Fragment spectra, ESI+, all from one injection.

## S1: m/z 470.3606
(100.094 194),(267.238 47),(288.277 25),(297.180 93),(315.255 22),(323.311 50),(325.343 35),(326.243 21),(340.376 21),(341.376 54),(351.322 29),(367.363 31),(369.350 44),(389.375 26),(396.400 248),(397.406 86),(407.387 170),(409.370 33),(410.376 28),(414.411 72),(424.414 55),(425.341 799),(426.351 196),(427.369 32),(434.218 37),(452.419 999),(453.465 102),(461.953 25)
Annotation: Best ion formula, uncertain: C30H48NO3+. Much of the strong signal is not assigned to this ion. RT 28.4 min.

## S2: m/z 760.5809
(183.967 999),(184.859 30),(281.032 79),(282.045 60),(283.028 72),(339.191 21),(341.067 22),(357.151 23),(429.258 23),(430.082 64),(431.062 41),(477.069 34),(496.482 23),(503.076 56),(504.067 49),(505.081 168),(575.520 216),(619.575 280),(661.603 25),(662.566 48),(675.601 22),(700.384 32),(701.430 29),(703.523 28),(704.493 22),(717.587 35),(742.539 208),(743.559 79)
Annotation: Best ion formula, uncertain: C42H83NO8P+. This scan alone may not settle the call. Much of the strong signal is not assigned to this ion. RT 27.4 min.

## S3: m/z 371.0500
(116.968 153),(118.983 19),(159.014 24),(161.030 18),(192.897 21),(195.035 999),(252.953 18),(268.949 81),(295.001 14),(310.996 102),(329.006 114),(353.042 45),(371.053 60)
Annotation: Ranked ion formulas (unconfirmed): C15H16FN2O4S2+ 0.36. RT 29.8 min.

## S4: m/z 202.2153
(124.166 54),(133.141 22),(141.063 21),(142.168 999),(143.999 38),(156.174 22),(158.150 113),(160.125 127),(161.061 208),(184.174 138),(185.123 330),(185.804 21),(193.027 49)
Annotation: Best ion formula, uncertain: C12H28NO+. Much of the strong signal is not assigned to this ion. RT 28.5 min.

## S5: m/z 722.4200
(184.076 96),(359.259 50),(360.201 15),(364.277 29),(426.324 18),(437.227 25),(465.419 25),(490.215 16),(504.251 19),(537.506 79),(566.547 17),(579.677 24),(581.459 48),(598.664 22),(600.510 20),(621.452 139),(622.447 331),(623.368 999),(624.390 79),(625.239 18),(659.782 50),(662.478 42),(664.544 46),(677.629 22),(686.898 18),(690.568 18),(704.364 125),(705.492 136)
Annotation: Ranked ion formulas (unconfirmed): C35H65NO12P+ 0.41. RT 30.8 min.

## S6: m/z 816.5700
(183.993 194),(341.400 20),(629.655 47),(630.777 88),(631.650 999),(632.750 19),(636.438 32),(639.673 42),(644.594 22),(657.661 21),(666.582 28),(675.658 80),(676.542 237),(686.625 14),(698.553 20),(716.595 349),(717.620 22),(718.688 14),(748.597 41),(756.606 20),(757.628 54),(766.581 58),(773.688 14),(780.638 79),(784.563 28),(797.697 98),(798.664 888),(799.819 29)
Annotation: Best ion formula, uncertain: C44H83NO10P+. Much of the strong signal is not assigned to this ion. RT 29.3 min.

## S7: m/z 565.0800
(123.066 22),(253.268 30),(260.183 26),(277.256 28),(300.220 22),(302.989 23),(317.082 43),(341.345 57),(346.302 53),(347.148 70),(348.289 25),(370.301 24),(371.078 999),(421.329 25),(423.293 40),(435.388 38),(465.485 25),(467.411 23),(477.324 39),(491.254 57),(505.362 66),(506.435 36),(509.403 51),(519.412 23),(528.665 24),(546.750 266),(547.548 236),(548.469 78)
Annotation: Best ion formula, uncertain: C16H27N2O16P2+. RT 29.6 min.

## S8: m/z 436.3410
(98.984 193),(100.112 822),(102.082 49),(149.023 999) C8H5O3+,(167.032 92),(194.066 56),(239.830 64),(360.307 62),(362.346 59),(369.717 49)
Annotation: Best ion formula, uncertain: C26H46NO4+. This scan alone may not settle the call. Estimated probability 0.83. RT 28.5 min.

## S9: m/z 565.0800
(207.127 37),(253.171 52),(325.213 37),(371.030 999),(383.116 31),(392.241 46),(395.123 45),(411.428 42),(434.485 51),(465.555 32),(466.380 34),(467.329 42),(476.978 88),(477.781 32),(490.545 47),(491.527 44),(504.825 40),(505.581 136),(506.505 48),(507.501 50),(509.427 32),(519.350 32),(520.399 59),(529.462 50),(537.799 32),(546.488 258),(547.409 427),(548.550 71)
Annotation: Tentatively dTDP-D-glucose, Cc1cn(C2CC(O)C(COP(=O)(O)OP(=O)(O)OC3OC(CO)C(O)C(O)C3O)O2)c(=O)[nH]c1=O or a related isomer (C16H26N2O16P2, [M+H]+). Estimated probability 0.58. RT 28.4 min.
Structure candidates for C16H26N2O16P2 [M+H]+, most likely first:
dTDP-D-glucose, Cc1cn(C2CC(O)C(COP(=O)(O)OP(=O)(O)OC3OC(CO)C(O)C(O)C3O)O2)c(=O)[nH]c1=O 0.58
none of these 0.42

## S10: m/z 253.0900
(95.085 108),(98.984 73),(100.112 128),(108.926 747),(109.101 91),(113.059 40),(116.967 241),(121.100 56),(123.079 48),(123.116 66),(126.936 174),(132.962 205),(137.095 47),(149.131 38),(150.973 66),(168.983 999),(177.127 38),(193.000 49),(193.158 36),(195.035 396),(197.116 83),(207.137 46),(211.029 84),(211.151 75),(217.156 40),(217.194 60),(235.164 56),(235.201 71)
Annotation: Fragments with one fitting formula: 123.116 C9H15+, 121.100 C9H13+, 109.101 C8H13+, 95.085 C7H11+. RT 28.1 min.

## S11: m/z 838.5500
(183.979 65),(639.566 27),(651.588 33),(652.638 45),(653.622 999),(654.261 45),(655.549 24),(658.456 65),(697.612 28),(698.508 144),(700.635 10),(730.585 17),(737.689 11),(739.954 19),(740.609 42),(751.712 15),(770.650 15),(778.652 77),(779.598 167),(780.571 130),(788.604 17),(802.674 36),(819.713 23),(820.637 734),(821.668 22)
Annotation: Best ion formula, uncertain: C46H79NO10P+. What was isolated is the M+2 isotope of that ion. RT 27.1 min.

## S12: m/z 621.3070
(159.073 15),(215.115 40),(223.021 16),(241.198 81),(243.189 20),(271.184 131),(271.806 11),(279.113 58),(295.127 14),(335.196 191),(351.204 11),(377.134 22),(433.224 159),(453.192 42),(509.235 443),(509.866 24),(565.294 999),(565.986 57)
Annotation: The ion is C33H51O7P2+. This scan alone may not settle the call. RT 30.2 min.

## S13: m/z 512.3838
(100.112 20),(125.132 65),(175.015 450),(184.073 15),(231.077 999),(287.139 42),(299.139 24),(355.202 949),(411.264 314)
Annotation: Fragments with one fitting formula: 125.132 C9H17+. Ranked ion formulas (unconfirmed): C29H55NO4P+ 0.43. RT 28.0 min.

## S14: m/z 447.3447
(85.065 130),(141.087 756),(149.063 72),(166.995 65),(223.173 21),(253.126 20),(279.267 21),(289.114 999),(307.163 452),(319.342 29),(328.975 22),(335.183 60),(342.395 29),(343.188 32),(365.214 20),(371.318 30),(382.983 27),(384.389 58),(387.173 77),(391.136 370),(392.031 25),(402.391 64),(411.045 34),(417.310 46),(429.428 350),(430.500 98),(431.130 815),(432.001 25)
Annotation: Best ion formula, uncertain: C28H47O4+. Much of the strong signal is not assigned to this ion. RT 29.2 min.

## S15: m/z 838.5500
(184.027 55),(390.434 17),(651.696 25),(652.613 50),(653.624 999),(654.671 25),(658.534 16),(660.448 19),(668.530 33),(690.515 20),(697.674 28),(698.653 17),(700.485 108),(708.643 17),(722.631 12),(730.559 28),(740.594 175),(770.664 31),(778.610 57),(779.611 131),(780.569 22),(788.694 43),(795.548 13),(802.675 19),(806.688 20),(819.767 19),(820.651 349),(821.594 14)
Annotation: Best ion formula, uncertain: C46H79NO10P+. What was isolated is the M+2 isotope of that ion. RT 28.1 min.

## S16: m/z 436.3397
(94.985 52),(100.112 701),(125.137 60),(138.852 51),(149.023 999) C8H5O3+,(174.122 59),(192.050 67),(200.106 50) C13H14NO+,(213.163 61) C16H21+,(242.137 57) C12H20NO4+,(276.329 65)
Annotation: Best ion formula, uncertain: C26H46NO4+. Class: Benzene and substituted derivatives. Estimated probability 0.85. RT 27.3 min.

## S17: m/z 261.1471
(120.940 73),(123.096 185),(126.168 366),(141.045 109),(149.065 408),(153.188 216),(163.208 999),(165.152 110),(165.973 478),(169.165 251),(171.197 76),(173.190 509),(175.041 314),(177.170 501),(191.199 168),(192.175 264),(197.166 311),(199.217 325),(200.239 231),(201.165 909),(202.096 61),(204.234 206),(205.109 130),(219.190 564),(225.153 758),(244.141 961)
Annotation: Best ion formula, uncertain: C16H21O3+. This ion alone may not settle the call. Much of the strong signal is not assigned to this ion. RT 27.9 min.

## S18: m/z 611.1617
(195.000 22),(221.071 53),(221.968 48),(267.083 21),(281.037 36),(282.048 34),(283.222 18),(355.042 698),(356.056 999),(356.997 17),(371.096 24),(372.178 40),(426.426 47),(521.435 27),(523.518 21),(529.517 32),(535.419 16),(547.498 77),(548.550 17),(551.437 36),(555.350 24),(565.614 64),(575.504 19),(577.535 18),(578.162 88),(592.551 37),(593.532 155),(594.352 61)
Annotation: Reads as siloxane background ion. This scan alone may not settle the call. Estimated probability 0.93. RT 27.0 min.

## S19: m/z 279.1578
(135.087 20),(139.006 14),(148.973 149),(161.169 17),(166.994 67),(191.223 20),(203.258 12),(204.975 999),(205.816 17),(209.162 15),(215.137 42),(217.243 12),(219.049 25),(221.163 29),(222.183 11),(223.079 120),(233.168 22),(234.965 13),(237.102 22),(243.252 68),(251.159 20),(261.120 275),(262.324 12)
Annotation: The ion is C16H23O4+. This scan alone may not settle the call. Much of the strong signal is not assigned to this ion. RT 30.2 min.

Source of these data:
Organism or sample type: Mus musculus
Mass spectrometer: LTQ Orbitrap Velos
Material: lung
Time: 1 days
Method: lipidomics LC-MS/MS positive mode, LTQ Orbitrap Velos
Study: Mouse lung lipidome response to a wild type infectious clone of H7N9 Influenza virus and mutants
Tags: omics, lipidomics, H7N9
